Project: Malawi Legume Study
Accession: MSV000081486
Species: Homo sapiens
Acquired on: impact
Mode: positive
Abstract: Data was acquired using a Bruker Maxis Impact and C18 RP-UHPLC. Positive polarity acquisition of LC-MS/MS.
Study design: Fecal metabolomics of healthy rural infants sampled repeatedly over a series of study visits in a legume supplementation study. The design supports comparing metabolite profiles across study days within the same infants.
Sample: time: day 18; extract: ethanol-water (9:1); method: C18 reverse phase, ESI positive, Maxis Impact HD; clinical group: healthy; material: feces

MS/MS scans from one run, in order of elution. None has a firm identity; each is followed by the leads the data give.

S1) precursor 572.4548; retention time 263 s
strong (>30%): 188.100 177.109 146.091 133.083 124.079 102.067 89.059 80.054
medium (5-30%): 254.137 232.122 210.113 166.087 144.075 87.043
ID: Low-mass fragments fit 89.059 C4H9O2+, 87.043 C4H7O2+. No confident formula. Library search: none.

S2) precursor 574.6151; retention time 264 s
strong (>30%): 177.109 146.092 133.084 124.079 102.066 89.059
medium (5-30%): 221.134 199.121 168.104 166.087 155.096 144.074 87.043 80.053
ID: Low-mass fragments fit 146.092 C5H12N3O2+, 89.059 C4H9O2+, 87.043 C4H7O2+. No confident formula. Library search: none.

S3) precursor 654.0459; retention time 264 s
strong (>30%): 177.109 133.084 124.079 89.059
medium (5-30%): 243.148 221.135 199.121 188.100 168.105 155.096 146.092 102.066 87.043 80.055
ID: Low-mass fragments fit 146.092 C5H12N3O2+, 89.059 C4H9O2+, 87.043 C4H7O2+. No confident formula. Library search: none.

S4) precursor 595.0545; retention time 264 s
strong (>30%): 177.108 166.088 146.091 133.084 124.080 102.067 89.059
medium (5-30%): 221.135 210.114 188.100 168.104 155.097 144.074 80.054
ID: Low-mass fragments fit 168.104 C9H14NO2+, 89.059 C4H9O2+. No confident formula. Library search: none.

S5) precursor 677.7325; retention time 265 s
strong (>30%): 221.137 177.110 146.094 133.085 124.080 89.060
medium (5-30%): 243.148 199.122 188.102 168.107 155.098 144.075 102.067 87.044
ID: Low-mass fragments fit 89.060 C4H9O2+, 87.044 C4H7O2+. No confident formula. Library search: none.

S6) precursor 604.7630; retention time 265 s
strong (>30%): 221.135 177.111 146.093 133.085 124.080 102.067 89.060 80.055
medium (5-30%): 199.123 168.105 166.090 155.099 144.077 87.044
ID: Low-mass fragments fit 89.060 C4H9O2+, 87.044 C4H7O2+. No confident formula. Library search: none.

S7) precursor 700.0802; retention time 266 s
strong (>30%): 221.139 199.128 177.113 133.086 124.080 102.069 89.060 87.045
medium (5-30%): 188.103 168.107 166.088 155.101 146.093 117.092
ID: Low-mass fragments fit 89.060 C4H9O2+, 87.045 C4H7O2+. No confident formula. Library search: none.

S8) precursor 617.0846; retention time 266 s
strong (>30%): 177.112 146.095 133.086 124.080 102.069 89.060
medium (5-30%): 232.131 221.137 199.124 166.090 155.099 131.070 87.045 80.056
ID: Low-mass fragments fit 89.060 C4H9O2+, 87.045 C4H7O2+. No confident formula. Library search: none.

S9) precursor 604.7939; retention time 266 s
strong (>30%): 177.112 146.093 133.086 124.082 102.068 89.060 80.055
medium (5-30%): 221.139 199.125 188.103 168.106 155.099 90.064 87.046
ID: Low-mass fragments fit 89.060 C4H9O2+, 87.046 C4H7O2+. No confident formula. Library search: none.

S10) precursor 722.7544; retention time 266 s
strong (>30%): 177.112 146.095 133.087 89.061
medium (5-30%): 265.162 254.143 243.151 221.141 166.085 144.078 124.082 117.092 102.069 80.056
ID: Low-mass fragments fit 89.061 C4H9O2+. No confident formula. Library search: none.

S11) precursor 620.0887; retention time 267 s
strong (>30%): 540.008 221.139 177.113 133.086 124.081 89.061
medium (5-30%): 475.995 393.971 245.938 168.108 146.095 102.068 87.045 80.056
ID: Low-mass fragments fit 89.061 C4H9O2+, 87.045 C4H7O2+. No confident formula. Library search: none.

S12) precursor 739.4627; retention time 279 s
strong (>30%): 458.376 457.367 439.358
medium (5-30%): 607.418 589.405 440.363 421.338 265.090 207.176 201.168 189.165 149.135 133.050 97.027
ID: Tentative composition C40H67O12+.
Fragment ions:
  133.050: C5H9O4+
  189.165: C14H21+
  207.176: C14H23O+
  439.358: C30H47O2+
  457.367: C30H49O3+
  607.418: C35H59O8+ (loss of C5H8O4)
Possible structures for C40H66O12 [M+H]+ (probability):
  34% CC1(CO)CC(O)C2(C)CCC3(C)C(=CCC4C5(C)CCC(OC6OCC(O)C(OC7OCC(O)C(O)C7O)C6O)C(C)(CO)C5CCC43C)C2C1
  6% CC1(CO)CC(O)C2(C)CCC3(C)C(=CCC4C5(C)CCC(OC6OCC(O)C(O)C6O)C(C)(COC6OCC(O)C(O)C6O)C5CCC43C)C2C1
  60% not listed

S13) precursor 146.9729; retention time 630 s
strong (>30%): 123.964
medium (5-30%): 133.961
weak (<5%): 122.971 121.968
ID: Likely inorganic or metal-containing ion.
